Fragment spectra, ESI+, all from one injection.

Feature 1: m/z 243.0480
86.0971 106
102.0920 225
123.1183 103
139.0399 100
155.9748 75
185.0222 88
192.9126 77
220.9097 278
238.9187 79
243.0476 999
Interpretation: Unknown. Observed at 1.5 min.

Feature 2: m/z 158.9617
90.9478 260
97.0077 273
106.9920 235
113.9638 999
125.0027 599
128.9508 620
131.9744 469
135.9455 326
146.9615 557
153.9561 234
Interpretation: Likely inorganic or metal-containing ion. Confidence 0.80. Observed at 1.5 min.

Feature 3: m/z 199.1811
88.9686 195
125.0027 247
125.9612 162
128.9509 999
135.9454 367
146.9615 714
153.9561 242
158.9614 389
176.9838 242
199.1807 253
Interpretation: Tentative composition C11H23N2O+. This spectrum alone may not be enough to confirm it. Some main peaks are unassigned, so the spectrum may be mixed. Observed at 1.5 min.

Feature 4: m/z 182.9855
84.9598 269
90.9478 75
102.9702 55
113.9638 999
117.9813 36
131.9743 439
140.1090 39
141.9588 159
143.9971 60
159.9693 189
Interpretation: Likely inorganic or metal-containing ion. Confidence 0.80. Observed at 1.5 min.

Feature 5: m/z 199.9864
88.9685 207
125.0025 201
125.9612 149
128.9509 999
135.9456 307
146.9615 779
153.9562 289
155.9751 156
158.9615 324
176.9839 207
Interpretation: Likely inorganic or metal-containing ion. Confidence 0.80. Observed at 1.5 min.

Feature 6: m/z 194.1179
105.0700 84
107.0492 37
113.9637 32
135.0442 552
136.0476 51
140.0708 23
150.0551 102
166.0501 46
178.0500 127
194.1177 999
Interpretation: Precursor loses C3H9N to 135.0442. Assigned ions: 150.0551 C8H8NO2+, 135.0442 C8H7O2+, 107.0492 C7H7O+, 105.0700 C8H9+. Ion C11H16NO2+, likely [M+H]+ of C11H15NO2; structure open. Confidence 0.72. Observed at 1.5 min.

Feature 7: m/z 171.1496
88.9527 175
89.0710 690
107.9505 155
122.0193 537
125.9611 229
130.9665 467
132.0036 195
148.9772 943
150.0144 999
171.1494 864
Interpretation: Tentative composition C9H19N2O+. Possibly formed in the source. Some main peaks are unassigned, so the spectrum may be mixed. Observed at 1.5 min.

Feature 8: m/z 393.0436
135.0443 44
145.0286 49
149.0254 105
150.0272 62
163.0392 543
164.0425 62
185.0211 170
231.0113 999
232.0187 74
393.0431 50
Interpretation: Fragments: 231.0113 C6H8NaO8+, 185.0211 C9H6NaO3+, 163.0392 C9H7O3+. [M+Na]+ of C15H14O11; best candidate, uncertain: 2-O-Caffeoylhydroxycitric acid, O=C(O)CC(O)(C(=O)O)C(OC(=O)C=Cc1ccc(O)c(O)c1)C(=O)O. Confidence 0.59. Observed at 1.5 min.
Ranked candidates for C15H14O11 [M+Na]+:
  2-O-Caffeoylhydroxycitric acid, O=C(O)CC(O)(C(=O)O)C(OC(=O)C=Cc1ccc(O)c(O)c1)C(=O)O (59%)
  none of these (41%)

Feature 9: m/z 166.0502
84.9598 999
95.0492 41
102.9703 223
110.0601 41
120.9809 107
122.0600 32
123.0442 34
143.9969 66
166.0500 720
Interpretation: Likely calcium adduct ion: CaC2H12N3O3+. Confidence 0.59. Observed at 1.6 min.

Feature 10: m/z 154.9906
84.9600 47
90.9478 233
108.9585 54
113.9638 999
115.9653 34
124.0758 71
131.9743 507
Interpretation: Likely inorganic or metal-containing ion. Confidence 0.80. Observed at 1.6 min.

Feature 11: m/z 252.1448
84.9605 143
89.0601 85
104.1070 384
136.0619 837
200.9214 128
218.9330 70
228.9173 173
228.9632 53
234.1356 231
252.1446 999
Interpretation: Tentative composition C10H22NO6+. Another ion of the same compound would help confirm this. Observed at 1.6 min.

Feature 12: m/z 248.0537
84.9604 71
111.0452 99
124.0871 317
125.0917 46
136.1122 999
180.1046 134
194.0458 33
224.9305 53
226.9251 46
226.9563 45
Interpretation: Tentative composition C10H11NNaO5+. Another ion of the same compound would help confirm this. Some main peaks are unassigned, so the spectrum may be mixed. Observed at 1.6 min.

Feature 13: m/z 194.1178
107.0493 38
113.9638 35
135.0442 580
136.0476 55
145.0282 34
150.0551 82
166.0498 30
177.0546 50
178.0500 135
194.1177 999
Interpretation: Precursor loses C3H9N to 135.0442. Peaks explained: 150.0551 C8H8NO2+, 135.0442 C8H7O2+, 107.0493 C7H7O+. Ion C11H16NO2+, likely [M+H]+ of C11H15NO2; structure open. Confidence 0.72. Observed at 1.6 min.

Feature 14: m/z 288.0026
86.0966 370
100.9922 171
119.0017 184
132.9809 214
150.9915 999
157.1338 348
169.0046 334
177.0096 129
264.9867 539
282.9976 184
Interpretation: Likely calcium adduct ion: CaC9H9N2O5Na+. Confidence 0.73. Observed at 1.6 min.

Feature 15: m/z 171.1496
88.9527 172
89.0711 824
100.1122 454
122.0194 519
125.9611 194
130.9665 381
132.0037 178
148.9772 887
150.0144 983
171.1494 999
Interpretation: Tentative composition C9H19N2O+. This spectrum alone may not be enough to confirm it. Some main peaks are unassigned, so the spectrum may be mixed. Observed at 1.6 min.

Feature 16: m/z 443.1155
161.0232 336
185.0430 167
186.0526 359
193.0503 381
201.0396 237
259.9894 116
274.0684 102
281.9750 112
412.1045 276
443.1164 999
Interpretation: Ion C17H24NaO12+, likely [M+Na]+ of C17H24O12; structure open. This scan alone may not settle the call. Confidence 0.76. Observed at 1.7 min.

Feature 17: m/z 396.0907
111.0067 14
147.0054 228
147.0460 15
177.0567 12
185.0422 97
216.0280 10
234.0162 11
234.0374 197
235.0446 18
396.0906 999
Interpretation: Precursor loses C6H10O5 to 234.0374. Main product ions: 234.0374 C9H9NNaO5+, 147.0054 C6H4NaO3+. Tentatively DIMBOA + O-Hex, COc1ccc2c(c1)OC(OC1OC(CO)C(O)C(O)C1O)C(=O)N2O or a related isomer (C15H19NO10, [M+Na]+). Confidence 0.52. Observed at 1.8 min.
Ranked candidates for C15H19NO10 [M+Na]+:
  DIMBOA + O-Hex, COc1ccc2c(c1)OC(OC1OC(CO)C(O)C(O)C1O)C(=O)N2O (52%)
  O=C1C(OC2OC(CO)C(O)C(O)C2O)Oc2cc(CO)ccc2N1O (5%)
  COC(=O)CC(C=CC(=O)O)=C(C#N)OC1OC(CO)C(O)C(O)C1O (3%)
  none of these (40%)

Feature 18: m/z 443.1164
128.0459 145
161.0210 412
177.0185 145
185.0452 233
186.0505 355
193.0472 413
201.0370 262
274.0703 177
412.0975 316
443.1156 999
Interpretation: Assigned ions: 193.0472 C8H10NaO4+, 161.0210 C7H6NaO3+. Ion C17H24NaO12+, likely [M+Na]+ of C17H24O12; structure open. Confidence 0.81. Observed at 1.8 min.

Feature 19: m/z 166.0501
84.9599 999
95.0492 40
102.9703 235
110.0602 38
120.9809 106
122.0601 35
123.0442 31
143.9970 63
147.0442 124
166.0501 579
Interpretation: The ion is C8H8NO3+. Possibly formed in the source. Some main peaks are unassigned, so the spectrum may be mixed. Observed at 1.8 min.

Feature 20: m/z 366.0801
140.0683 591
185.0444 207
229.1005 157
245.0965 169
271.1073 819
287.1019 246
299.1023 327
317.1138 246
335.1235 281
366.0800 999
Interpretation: The ion is C14H17NNaO9+. This scan alone may not settle the call. Observed at 1.9 min.

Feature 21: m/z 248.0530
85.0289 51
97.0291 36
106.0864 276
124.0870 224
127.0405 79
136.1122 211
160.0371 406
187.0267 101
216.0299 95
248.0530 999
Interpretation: The ion is C10H11NNaO5+. Another ion of the same compound would help confirm this. Observed at 1.9 min.

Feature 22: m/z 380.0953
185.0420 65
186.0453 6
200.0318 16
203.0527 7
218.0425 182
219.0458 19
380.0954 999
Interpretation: Precursor loses C6H10O5 to 218.0425. Assigned ions: 218.0425 C9H9NNaO4+, 200.0318 C9H7NNaO3+, 185.0420 C6H10NaO5+. [M+Na]+ of C15H19NO9; probably HMBOA + O-Hex, COc1ccc2c(c1)OC(OC1OC(CO)C(O)C(O)C1O)C(=O)N2 or a near isomer. Confidence 0.70. Observed at 1.9 min.
Ranked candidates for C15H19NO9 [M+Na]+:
  HMBOA + O-Hex, COc1ccc2c(c1)OC(OC1OC(CO)C(O)C(O)C1O)C(=O)N2 (70%)
  cyclo-dopa 5-O-glucoside, O=C(O)C1Cc2cc(OC3OC(CO)C(O)C(O)C3O)c(O)cc2N1 (8%)
  O=C1Nc2ccc(CO)cc2OC1OC1OC(CO)C(O)C(O)C1O (3%)
  none of these (19%)

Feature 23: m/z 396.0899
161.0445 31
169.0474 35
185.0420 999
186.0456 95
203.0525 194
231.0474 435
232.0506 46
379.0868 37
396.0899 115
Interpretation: Fragments: 231.0474 C7H12NaO7+, 185.0420 C6H10NaO5+. [M+Na]+ of C15H19NO10; probably DIMBOA + O-Hex, COc1ccc2c(c1)OC(OC1OC(CO)C(O)C(O)C1O)C(=O)N2O or a near isomer. Confidence 0.86. Observed at 2.0 min.
Ranked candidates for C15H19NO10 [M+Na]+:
  DIMBOA + O-Hex, COc1ccc2c(c1)OC(OC1OC(CO)C(O)C(O)C1O)C(=O)N2O (86%)
  none of these (14%)

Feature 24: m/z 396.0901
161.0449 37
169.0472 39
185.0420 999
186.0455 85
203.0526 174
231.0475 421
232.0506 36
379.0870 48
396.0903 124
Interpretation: Assigned ions: 231.0475 C7H12NaO7+, 203.0526 C6H12NaO6+, 185.0420 C6H10NaO5+. [M+Na]+ of C15H19NO10; probably DIMBOA + O-Hex, COc1ccc2c(c1)OC(OC1OC(CO)C(O)C(O)C1O)C(=O)N2O or a near isomer. Confidence 0.86. Observed at 2.1 min.
Ranked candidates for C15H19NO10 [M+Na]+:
  DIMBOA + O-Hex, COc1ccc2c(c1)OC(OC1OC(CO)C(O)C(O)C1O)C(=O)N2O (86%)
  none of these (14%)

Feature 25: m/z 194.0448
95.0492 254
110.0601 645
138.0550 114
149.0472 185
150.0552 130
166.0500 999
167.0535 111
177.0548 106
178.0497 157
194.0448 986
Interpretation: Precursor loses CO to 166.0500, CO2 to 150.0552. The ion is C9H8NO4+. Confidence 1.00. Observed at 2.1 min.
Ranked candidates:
  DIMBOA, COc1ccc2c(c1)OC(O)C(=O)N2O as [M+H-H2O]+ (30%)
  COc1ccc2c(c1)N(O)C(=O)C2=O as [M+H]+ (5%)
  none of these (65%)

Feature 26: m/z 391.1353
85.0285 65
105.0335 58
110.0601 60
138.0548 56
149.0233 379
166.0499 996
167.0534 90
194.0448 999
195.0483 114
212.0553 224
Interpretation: [M+NH4]+ of C15H19NO10; probably DIMBOA + O-Hex, COc1ccc2c(c1)OC(OC1OC(CO)C(O)C(O)C1O)C(=O)N2O or a near isomer. Confidence 0.90. Observed at 2.1 min.
Ranked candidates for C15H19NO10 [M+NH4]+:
  DIMBOA + O-Hex, COc1ccc2c(c1)OC(OC1OC(CO)C(O)C(O)C1O)C(=O)N2O (90%)
  none of these (10%)

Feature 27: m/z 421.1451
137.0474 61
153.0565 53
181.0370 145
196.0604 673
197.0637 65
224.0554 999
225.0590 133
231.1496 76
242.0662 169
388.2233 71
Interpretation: Main product ions: 242.0662 C10H12NO6+, 231.1496 C14H19N2O+, 224.0554 C10H10NO5+, 196.0604 C9H10NO4+. [M+NH4]+ of C16H21NO11; probably COc1ccc2c(c1OC)OC(OC1OC(CO)C(O)C(O)C1O)C(=O)N2O or a near isomer. Confidence 0.71. Observed at 2.1 min.
Ranked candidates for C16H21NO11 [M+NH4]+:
  COc1ccc2c(c1OC)OC(OC1OC(CO)C(O)C(O)C1O)C(=O)N2O (71%)
  none of these (29%)

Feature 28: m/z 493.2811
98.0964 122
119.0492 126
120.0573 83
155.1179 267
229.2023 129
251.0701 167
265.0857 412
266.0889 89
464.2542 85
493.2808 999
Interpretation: Fragment formulas: 265.0857 C17H13O3+, 251.0701 C16H11O3+, 155.1179 C8H15N2O+. Tentatively O=C1C2c3cc(ccc3OC2c2ccc(O)cc2)C2CC(O)=NCCCN1CCCCNCCCN2 or a related isomer (C28H36N4O4, [M+H]+). Confidence 0.52. Observed at 2.2 min.
Ranked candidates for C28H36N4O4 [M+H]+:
  O=C1C2c3cc(ccc3OC2c2ccc(O)cc2)C2CC(O)=NCCCN1CCCCNCCCN2 (35%)
  O=C1CC2NCCCNCCCCN(CCCN1)C(=O)C=Cc1ccc(O)c(c1)Oc1ccc2cc1 (12%)
  O=C1CC2NCCCNCCCCN(CCCN1)C(=O)C1c3c(cccc32)OC1c1ccc(O)cc1 (11%)
  O=C1CC2NCCCCNCCCN(CCCN1)C(=O)C1c3cc2ccc3OC1c1ccc(O)cc1 (6%)
  none of these (36%)

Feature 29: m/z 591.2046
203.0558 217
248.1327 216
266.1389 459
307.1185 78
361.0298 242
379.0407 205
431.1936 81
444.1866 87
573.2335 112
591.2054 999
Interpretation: The ion is C27H36NaO13+. This scan alone may not settle the call. Some main peaks are unassigned, so the spectrum may be mixed. Observed at 2.2 min.

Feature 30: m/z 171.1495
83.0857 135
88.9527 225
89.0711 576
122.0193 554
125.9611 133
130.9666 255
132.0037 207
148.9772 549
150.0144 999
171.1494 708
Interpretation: Tentative composition C9H19N2O+. Another ion of the same compound would help confirm this. Some main peaks are unassigned, so the spectrum may be mixed. Observed at 2.2 min.

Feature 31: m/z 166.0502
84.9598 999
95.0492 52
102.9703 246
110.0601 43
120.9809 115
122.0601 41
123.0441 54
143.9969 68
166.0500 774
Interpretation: The ion is C8H8NO3+. Possibly formed in the source. Some main peaks are unassigned, so the spectrum may be mixed. Observed at 2.2 min.

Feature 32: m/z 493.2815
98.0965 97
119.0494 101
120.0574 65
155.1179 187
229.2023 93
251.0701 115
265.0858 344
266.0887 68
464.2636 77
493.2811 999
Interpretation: Assigned ions: 265.0858 C17H13O3+, 155.1179 C8H15N2O+. Tentatively O=C1CC2NCCCNCCCCN(CCCN1)C(=O)C1c3c(cccc32)OC1c1ccc(O)cc1 or a related isomer (C28H36N4O4, [M+H]+). Confidence 0.51. Observed at 2.3 min.
Ranked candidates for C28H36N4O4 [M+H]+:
  O=C1C2c3cc(ccc3OC2c2ccc(O)cc2)C2CC(O)=NCCCN1CCCCNCCCN2 (27%)
  O=C1CC2NCCCNCCCCN(CCCN1)C(=O)C=Cc1ccc(O)c(c1)Oc1ccc2cc1 (15%)
  O=C1CC2NCCCNCCCCN(CCCN1)C(=O)C1c3c(cccc32)OC1c1ccc(O)cc1 (14%)
  none of these (44%)

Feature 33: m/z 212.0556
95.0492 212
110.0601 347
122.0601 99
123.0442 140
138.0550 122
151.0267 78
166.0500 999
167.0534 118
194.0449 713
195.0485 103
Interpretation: Precursor loses H2O to 194.0449, CH2O2 to 166.0500, C2H2O3 to 138.0550. Fragments: 194.0449 C9H8NO4+, 166.0500 C8H8NO3+, 138.0550 C7H8NO2+, 123.0442 C7H7O2+, 110.0601 C6H8NO+, 95.0492 C6H7O+. Likely DIMBOA, COc1ccc2c(c1)OC(O)C(=O)N2O (C9H9NO5, [M+H]+). Confidence 0.78. Observed at 2.3 min.
Ranked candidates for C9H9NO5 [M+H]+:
  DIMBOA, COc1ccc2c(c1)OC(O)C(=O)N2O (78%)
  none of these (22%)

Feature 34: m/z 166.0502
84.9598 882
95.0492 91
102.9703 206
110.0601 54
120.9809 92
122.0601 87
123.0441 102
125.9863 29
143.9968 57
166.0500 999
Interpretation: Precursor loses HNCO to 123.0441. The ion is C8H8NO3+. Possibly formed in the source. Observed at 2.3 min.

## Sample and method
Sample origin: Zea mays with Bacillus subtilis
Acquired on: Q-Exactive
Study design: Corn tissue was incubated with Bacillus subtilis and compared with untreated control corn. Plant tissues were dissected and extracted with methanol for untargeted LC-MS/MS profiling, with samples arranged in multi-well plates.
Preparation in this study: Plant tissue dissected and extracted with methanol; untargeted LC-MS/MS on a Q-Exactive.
Extract: methanol
Treatment: Bacillus subtilis inoculation
Material: corn plant tissue
Title: Corn-Bacillus Interaction V
Tags: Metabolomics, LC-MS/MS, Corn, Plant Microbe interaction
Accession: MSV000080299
